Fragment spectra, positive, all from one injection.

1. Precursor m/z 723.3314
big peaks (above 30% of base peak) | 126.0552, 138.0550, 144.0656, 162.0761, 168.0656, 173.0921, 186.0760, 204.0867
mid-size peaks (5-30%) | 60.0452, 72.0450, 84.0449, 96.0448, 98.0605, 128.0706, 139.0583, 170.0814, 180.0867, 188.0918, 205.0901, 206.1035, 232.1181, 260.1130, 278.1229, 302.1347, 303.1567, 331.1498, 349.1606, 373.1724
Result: By mass alone: 173.0921 C7H13N2O3+, 144.0656 C6H10NO3+, 138.0550 C7H8NO2+, 126.0552 C6H8NO2+, 98.0605 C5H8NO+, 96.0448 C5H6NO+, 84.0449 C4H6NO+, 72.0450 C3H6NO+, 60.0452 C2H6NO+. Possible markers: 84.0449 (glutamate or glutamine fragment). Ranked ion formulas (unconfirmed): C40H48N2NaO9+, score 0.08. Eluted at 20.3 min.

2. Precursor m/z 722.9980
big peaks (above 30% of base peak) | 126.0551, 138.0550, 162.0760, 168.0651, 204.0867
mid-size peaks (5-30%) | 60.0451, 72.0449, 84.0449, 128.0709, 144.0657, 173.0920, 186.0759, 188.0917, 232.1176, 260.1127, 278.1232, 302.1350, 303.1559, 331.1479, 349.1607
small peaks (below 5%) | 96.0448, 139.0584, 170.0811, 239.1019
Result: By mass alone: 173.0920 C7H13N2O3+, 144.0657 C6H10NO3+, 138.0550 C7H8NO2+, 128.0709 C6H10NO2+, 126.0551 C6H8NO2+, 84.0449 C4H6NO+, 72.0449 C3H6NO+, 60.0451 C2H6NO+. Possible markers: 84.0449 (glutamate or glutamine fragment). Eluted at 20.3 min.

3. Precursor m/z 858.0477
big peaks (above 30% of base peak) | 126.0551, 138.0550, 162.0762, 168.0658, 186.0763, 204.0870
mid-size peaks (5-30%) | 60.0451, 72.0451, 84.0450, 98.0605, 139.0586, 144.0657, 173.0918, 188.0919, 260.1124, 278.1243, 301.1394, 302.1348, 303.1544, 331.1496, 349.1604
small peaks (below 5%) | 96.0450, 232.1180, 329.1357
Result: By mass alone: 168.0658 C8H10NO3+, 144.0657 C6H10NO3+, 138.0550 C7H8NO2+, 126.0551 C6H8NO2+, 98.0605 C5H8NO+, 84.0450 C4H6NO+, 72.0451 C3H6NO+, 60.0451 C2H6NO+. Possible markers: 84.0450 (glutamate or glutamine fragment). Eluted at 20.4 min.

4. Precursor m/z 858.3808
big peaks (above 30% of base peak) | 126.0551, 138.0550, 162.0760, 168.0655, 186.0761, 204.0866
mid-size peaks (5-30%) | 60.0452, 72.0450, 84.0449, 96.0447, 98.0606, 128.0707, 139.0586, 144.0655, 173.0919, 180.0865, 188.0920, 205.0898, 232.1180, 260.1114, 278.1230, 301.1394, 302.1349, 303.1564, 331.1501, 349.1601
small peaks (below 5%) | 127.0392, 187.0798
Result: By mass alone: 173.0919 C7H13N2O3+, 144.0655 C6H10NO3+, 128.0707 C6H10NO2+, 126.0551 C6H8NO2+, 98.0606 C5H8NO+, 96.0447 C5H6NO+, 84.0449 C4H6NO+, 72.0450 C3H6NO+, 60.0452 C2H6NO+. Possible markers: 84.0449 (glutamate or glutamine fragment). Eluted at 20.4 min.

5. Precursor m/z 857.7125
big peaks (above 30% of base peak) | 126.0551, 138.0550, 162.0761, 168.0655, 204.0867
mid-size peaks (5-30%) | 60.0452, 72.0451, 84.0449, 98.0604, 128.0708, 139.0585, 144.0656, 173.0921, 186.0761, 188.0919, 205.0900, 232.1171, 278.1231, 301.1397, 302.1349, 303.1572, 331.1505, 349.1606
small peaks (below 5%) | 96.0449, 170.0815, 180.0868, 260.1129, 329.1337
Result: By mass alone: 173.0921 C7H13N2O3+, 144.0656 C6H10NO3+, 138.0550 C7H8NO2+, 128.0708 C6H10NO2+, 126.0551 C6H8NO2+, 98.0604 C5H8NO+, 84.0449 C4H6NO+, 72.0451 C3H6NO+, 60.0452 C2H6NO+. Possible markers: 84.0449 (glutamate or glutamine fragment). Eluted at 20.4 min.

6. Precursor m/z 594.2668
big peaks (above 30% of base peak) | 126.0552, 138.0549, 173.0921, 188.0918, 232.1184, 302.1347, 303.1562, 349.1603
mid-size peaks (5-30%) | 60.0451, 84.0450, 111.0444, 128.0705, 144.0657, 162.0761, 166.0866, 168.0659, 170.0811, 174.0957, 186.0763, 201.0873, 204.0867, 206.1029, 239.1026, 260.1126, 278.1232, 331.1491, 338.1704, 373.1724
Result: By mass alone: 173.0921 C7H13N2O3+, 168.0659 C8H10NO3+, 144.0657 C6H10NO3+, 126.0552 C6H8NO2+, 111.0444 C6H7O2+, 84.0450 C4H6NO+, 60.0451 C2H6NO+. Eluted at 20.5 min.

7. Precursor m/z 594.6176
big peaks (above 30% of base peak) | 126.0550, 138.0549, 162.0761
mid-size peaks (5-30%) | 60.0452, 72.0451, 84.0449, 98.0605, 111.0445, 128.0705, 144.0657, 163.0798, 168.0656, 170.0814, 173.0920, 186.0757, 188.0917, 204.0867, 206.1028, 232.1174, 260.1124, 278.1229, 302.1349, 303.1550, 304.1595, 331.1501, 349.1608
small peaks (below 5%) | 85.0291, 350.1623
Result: By mass alone: 173.0920 C7H13N2O3+, 144.0657 C6H10NO3+, 126.0550 C6H8NO2+, 111.0445 C6H7O2+, 98.0605 C5H8NO+, 84.0449 C4H6NO+, 72.0451 C3H6NO+, 60.0452 C2H6NO+. Possible markers: 84.0449 (glutamate or glutamine fragment). Eluted at 21.1 min.

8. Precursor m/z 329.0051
big peaks (above 30% of base peak) | 98.9846 [C2H4KO2+]
mid-size peaks (5-30%) | 174.9919, 176.9892 [C6H6KN2S+ (C4H8O4S lost)]
Result: Ion C10H14KN2O4S2+, likely [M+K]+ of C10H14N2O4S2; structure open. Class: Benzene and substituted derivatives. A better scan would help confirm this. Eluted at 21.2 min.

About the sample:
Species: Clostridium difficile
Instrument: UHPLC dionex 3000- qExactive Focus
Study design: Peptidoglycan muropeptide composition of Clostridium difficile 630Δerm and N-deacetylase mutants (pgdA, pgdB, csfV/pdaV, double and triple) was compared. The aim was to identify which enzymes N-deacetylate peptidoglycan, including complemented strains.
Sample metadata: material: peptidoglycan muropeptides from vegetative cells; medium: sporulation medium; time: 6 h exponential growth; strain: 630Δerm
Dataset: 2020 LCMS CdifficilePGs deacetylation
MassIVE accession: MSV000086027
